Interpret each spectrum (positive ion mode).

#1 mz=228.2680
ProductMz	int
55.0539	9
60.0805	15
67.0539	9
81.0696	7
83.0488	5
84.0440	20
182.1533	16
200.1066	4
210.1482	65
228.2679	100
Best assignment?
Main product ions: 60.0805 C3H10N+, 55.0539 C4H7+. Best ion formula, uncertain: C15H34N+. The spectrum may be mixed. Observed at 2.3 min. CE 35.

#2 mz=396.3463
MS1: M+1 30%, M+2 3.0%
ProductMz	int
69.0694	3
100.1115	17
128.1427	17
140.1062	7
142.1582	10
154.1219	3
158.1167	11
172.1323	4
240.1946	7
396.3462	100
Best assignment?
Likely formula C24H45NO3 ([M+H]+, ion C24H46NO3+). This scan alone may not settle the call. Observed at 2.3 min. CE 35.
Possible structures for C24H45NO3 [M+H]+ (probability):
- 4-[(hexadecanoylamino)methyl]cyclohexane-1-carboxylic acid, CCCCCCCCCCCCCCCC(=O)NCC1CCC(C(=O)O)CC1 0.17
- none of these 0.83

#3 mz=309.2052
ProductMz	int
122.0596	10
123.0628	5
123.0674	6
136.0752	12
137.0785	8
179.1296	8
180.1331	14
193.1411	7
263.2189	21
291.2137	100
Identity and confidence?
The ion is C18H29O4+. This scan alone may not settle the call. The spectrum may be mixed. Observed at 2.5 min. CE 35.

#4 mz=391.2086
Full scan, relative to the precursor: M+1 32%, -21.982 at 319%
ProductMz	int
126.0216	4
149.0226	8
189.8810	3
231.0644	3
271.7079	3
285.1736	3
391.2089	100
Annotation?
Best ion formula, uncertain: C20H32NaO6+. Another ion of the same compound would help confirm this. Observed at 2.5 min. CE 35.

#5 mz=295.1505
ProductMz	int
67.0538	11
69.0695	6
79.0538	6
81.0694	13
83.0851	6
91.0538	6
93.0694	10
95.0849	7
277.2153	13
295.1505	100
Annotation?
Fragment formulas: 93.0694 C7H9+, 81.0694 C6H9+, 67.0538 C5H7+. Best ion formula, uncertain: C14H24NaO5+. The spectrum may be mixed. Observed at 2.5 min. CE 35.

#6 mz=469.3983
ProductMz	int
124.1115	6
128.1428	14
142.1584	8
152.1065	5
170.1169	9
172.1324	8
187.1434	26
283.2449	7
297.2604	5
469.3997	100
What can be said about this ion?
Ranked ion formulas (unconfirmed): C27H53N2O4+, score 0.69. If C27H53N2O4+: peaks explained: 187.1434 C9H19N2O2+, 172.1324 C9H18NO2+, 170.1169 C9H16NO2+, 128.1428 C8H18N+. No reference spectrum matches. The spectrum may be mixed. Observed at 2.6 min. CE 35.

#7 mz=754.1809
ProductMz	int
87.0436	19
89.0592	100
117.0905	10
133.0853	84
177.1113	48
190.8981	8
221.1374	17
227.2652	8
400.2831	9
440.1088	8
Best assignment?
No formula scored well. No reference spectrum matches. Observed at 2.4 min. CE 35.

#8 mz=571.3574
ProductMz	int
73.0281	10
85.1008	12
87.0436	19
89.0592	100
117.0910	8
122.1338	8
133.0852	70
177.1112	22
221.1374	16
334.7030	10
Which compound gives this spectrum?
No formula scored well. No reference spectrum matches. Observed at 2.3 min. CE 35.

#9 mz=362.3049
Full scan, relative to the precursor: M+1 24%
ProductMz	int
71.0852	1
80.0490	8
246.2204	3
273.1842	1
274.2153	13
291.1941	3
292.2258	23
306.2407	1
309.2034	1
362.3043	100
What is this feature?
Ranked ion formulas (unconfirmed): C23H40NO2+, score 0.60. Top candidate: [M+H]+ of C23H39NO2. If C23H40NO2+: main product ions: 306.2407 C19H32NO2+, 292.2258 C18H30NO2+, 274.2153 C18H28NO+, 246.2204 C17H28N+, 80.0490 C5H6N+, 71.0852 C5H11+. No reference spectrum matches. Observed at 2.4 min. CE 35.

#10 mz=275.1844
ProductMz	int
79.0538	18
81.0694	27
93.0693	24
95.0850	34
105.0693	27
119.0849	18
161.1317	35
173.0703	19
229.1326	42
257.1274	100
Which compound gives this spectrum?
Peaks explained: 161.1317 C12H17+, 105.0693 C8H9+, 95.0850 C7H11+, 81.0694 C6H9+. Likely formula C14H26O5 ([M+H]+, ion C14H27O5+). The spectrum may be mixed. Observed at 2.4 min. CE 35.

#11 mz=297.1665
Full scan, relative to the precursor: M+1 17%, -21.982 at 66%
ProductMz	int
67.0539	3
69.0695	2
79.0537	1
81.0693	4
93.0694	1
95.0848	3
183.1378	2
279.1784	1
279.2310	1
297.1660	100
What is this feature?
Likely formula C14H26O5 ([M+Na]+, ion C14H26NaO5+). Another ion of the same compound would help confirm this. Observed at 2.4 min. CE 35.

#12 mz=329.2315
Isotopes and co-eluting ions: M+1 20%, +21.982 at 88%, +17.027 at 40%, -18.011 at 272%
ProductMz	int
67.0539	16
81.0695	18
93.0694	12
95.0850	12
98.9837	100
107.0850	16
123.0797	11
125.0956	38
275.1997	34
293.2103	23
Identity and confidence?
Precursor loses 2 H2O to 293.2103, 3 H2O to 275.1997. Main product ions: 293.2103 C18H29O3+, 275.1997 C18H27O2+, 125.0956 C8H13O+, 107.0850 C8H11+, 81.0695 C6H9+, 67.0539 C5H7+. The ion is C18H33O5+. Observed at 2.6 min. CE 35.

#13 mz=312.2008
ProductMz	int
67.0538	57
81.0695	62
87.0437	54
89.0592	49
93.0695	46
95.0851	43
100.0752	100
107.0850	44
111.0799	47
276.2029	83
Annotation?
The ion is C13H30NO7+. This scan alone may not settle the call. The spectrum may be mixed. Observed at 2.6 min. CE 35.

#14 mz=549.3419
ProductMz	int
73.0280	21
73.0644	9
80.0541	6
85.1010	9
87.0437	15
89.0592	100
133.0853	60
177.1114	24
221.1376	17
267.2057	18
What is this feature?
No formula scored well. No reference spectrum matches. The spectrum may be mixed. Observed at 2.3 min. CE 35.

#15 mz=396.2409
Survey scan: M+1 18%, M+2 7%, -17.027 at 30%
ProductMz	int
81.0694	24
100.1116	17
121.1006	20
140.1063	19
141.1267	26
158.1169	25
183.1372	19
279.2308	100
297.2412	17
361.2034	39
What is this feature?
Precursor loses H2O + NH3 to 361.2034. Best ion formula, uncertain: C18H38NO6S+. This scan alone may not settle the call. Observed at 2.6 min. CE 35.

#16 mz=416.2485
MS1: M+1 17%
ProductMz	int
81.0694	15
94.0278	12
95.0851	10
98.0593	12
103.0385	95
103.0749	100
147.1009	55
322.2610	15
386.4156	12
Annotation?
Ranked ion formulas (unconfirmed): C17H38NO10+, score 0.42. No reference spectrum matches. Observed at 2.6 min. CE 35.

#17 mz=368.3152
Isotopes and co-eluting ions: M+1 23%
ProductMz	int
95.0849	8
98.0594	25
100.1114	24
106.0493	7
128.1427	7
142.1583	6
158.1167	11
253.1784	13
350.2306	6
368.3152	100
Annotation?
Assigned ions: 100.1114 C6H14N+, 98.0594 C5H8NO+. Best ion formula, uncertain: C22H42NO3+. Observed at 2.4 min. CE 35.

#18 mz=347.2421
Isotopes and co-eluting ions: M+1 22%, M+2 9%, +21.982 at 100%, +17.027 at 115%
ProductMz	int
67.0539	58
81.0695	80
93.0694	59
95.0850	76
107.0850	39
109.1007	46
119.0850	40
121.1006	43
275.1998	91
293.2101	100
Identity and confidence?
Precursor loses 3 H2O to 293.2101. Fragments: 293.2101 C18H29O3+, 275.1998 C18H27O2+, 95.0850 C7H11+, 93.0694 C7H9+, 81.0695 C6H9+, 67.0539 C5H7+. Tentatively the lipid FA 18:1;O4 (C18H34O6, [M+H]+). Observed at 2.6 min. CE 35.

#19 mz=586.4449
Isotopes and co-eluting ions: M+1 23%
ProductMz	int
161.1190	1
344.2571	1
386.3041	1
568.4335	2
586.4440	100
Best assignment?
Precursor loses H2O to 568.4335. Main product ions: 568.4335 C36H58NO4+, 386.3041 C25H40NO2+, 344.2571 C22H34NO2+. Best ion formula, uncertain: C36H60NO5+. Observed at 2.3 min. CE 35.

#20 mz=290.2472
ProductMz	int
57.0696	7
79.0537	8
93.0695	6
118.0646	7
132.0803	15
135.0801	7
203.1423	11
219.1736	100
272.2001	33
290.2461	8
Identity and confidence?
Fragments: 219.1736 C15H23O+, 203.1423 C14H19O+, 132.0803 C9H10N+. Best ion formula, uncertain: C19H32NO+. Observed at 2.4 min. CE 35.
Possible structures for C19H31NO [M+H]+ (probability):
- 2,6-ditert-butyl-4-(pyrrolidin-1-ylmethyl)phenol, CC(C)(C)c1cc(CN2CCCC2)cc(C(C)(C)C)c1O 0.13
- none of these 0.87

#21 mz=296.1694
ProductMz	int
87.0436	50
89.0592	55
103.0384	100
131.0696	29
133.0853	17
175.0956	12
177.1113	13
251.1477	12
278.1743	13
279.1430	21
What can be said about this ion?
Precursor loses NH3 to 279.1430, CH3NO to 251.1477. Tentatively 1,4,7,10,13,16-hexaoxacyclooctadecan-2-one, O=C1COCCOCCOCCOCCOCCO1 (C12H22O7, [M+NH4]+). Observed at 2.5 min. CE 35.
Possible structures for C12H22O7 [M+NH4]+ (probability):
- 1,4,7,10,13,16-hexaoxacyclooctadecan-2-one, O=C1COCCOCCOCCOCCOCCO1 0.64
- none of these 0.36

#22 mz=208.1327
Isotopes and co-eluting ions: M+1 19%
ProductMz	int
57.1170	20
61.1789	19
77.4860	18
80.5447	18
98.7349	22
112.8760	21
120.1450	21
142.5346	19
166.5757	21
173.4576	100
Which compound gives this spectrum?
The ion is C12H18NO2+. This scan alone may not settle the call. Some main peaks are unassigned, so the spectrum may be mixed. Observed at 2.4 min. CE 35.

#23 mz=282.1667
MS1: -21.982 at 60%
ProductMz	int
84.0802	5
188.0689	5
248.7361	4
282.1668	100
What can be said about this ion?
The ion is C13H25NNaO4+. Another ion of the same compound would help confirm this. Observed at 2.5 min. CE 35.

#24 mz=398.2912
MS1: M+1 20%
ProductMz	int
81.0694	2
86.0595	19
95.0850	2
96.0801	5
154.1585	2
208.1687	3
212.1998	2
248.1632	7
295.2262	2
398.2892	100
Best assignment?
No formula scored well. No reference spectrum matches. Observed at 2.4 min. CE 35.

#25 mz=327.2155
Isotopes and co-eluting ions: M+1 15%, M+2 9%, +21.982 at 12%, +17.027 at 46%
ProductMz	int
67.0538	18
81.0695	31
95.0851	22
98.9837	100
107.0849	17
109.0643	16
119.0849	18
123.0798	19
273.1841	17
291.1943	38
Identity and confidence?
Precursor loses 2 H2O to 291.1943, 3 H2O to 273.1841. Fragment formulas: 291.1943 C18H27O3+, 95.0851 C7H11+, 81.0695 C6H9+. Likely formula C18H30O5 ([M+H]+, ion C18H31O5+). Observed at 2.6 min. CE 35.

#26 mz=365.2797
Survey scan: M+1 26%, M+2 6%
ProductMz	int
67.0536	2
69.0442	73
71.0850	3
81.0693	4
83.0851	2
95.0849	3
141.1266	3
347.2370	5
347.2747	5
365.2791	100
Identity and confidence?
Fragments: 95.0849 C7H11+, 81.0693 C6H9+, 71.0850 C5H11+, 69.0442 C3H5N2+. Likely formula C21H36N2O3 ([M+H]+, ion C21H37N2O3+). Observed at 2.4 min. CE 35.

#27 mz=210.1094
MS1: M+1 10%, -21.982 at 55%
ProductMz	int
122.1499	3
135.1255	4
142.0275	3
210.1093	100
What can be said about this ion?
The ion is C9H17NNaO3+. Another ion of the same compound would help confirm this. Observed at 2.4 min. CE 35.

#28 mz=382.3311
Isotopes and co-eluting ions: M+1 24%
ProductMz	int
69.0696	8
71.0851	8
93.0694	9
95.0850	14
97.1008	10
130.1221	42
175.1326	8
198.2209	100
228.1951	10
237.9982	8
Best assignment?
Assigned ions: 228.1951 C13H26NO2+, 198.2209 C13H28N+, 130.1221 C7H16NO+, 97.1008 C7H13+, 95.0850 C7H11+, 93.0694 C7H9+. Best ion formula, uncertain: C23H44NO3+. Observed at 2.4 min. CE 35.
Possible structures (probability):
- Isomahubannolide-23, C=C1OC(=O)C(=CCCCCCCCCCCCCCCCCC)C1O as [M+NH4]+ 0.13
- CCCCCCCCCCN1C(C)(C)CC(OC(=O)C(C)=CO)CC1(C)C as [M+H]+ 0.05
- none of these 0.82

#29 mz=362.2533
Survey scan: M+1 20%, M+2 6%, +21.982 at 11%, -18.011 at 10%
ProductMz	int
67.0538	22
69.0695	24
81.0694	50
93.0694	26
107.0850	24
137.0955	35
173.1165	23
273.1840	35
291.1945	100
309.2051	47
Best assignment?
Peaks explained: 309.2051 C18H29O4+, 291.1945 C18H27O3+, 137.0955 C9H13O+, 81.0694 C6H9+. [M+NH4]+ of C18H32O6; a weak lead is delta14-9-PhytoF, CCC(O)C=CC(O)C1CC(O)C(CCCCCCCC(=O)O)O1 or something close to it. Observed at 2.6 min. CE 35.
Possible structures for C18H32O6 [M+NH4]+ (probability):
- delta14-10-PhytoF, CCC(O)C=CC1OC(C(O)CCCCCCCC(=O)O)CC1O 0.13
- delta14-9-PhytoF, CCC(O)C=CC(O)C1CC(O)C(CCCCCCCC(=O)O)O1 0.09
- delta10-13-PhytoF, CCC1OC(C(O)C=CC(O)CCCCCCCC(=O)O)CC1O 0.04
- FA 18:2+4O, CCC(O)C1CC(O)C(C=CC(O)CCCCCCCC(=O)O)O1 0.04
- none of these 0.70

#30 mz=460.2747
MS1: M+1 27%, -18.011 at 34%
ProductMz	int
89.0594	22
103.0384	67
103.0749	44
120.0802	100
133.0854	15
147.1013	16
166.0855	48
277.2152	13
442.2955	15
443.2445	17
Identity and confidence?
The ion is C19H42NO11+. This scan alone may not settle the call. Observed at 2.6 min. CE 35.

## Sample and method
Species: Homo sapiens
Mass spectrometer: Obitrap ID-X Tribrid
Time: 872 days post-mortem
Method: HILIC, positive ESI, metabolomics
Decomposition stage: Skeletonised
Clinical group: deceased body donor
Material: tibial bone
Title: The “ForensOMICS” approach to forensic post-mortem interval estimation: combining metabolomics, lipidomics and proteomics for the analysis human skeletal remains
